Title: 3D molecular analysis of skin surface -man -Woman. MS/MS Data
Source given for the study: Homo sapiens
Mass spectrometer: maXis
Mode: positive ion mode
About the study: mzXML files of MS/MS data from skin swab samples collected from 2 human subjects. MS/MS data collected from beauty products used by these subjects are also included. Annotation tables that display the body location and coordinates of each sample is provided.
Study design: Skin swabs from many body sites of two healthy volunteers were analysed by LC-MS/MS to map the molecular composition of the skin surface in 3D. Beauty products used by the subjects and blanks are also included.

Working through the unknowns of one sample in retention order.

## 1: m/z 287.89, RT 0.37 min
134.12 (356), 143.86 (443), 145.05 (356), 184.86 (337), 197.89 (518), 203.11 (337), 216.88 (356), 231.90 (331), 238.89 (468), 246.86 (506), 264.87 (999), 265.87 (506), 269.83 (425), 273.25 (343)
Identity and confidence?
Reads as inorganic or metal-containing ion.

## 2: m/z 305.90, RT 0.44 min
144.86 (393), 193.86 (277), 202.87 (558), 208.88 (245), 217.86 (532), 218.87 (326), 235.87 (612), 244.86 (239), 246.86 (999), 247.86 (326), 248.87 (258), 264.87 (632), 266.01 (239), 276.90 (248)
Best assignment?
Reads as inorganic or metal-containing ion.

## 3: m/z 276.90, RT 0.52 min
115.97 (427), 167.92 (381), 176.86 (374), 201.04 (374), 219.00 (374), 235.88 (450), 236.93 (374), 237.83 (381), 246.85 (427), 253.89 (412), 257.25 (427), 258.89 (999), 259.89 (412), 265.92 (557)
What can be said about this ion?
Reads as inorganic or metal-containing ion.

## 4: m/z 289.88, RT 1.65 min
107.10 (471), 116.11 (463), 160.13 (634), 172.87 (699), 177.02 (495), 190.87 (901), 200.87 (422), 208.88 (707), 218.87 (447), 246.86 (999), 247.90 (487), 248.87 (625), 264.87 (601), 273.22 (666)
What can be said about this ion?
Reads as inorganic or metal-containing ion.

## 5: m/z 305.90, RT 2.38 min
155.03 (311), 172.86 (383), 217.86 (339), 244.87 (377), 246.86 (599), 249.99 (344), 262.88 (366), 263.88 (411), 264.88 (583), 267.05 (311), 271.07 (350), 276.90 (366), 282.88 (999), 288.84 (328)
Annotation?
Reads as inorganic or metal-containing ion.

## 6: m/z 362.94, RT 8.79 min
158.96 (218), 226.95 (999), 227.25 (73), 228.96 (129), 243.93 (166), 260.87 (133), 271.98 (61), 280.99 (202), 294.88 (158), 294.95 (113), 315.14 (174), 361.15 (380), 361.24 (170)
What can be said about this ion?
Reads as inorganic or metal-containing ion.
